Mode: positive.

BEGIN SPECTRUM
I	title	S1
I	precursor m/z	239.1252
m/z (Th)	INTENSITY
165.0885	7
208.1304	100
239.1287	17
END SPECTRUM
Ion formula probably C11H20NaO4+. Some main peaks are unassigned, so the spectrum may be mixed.
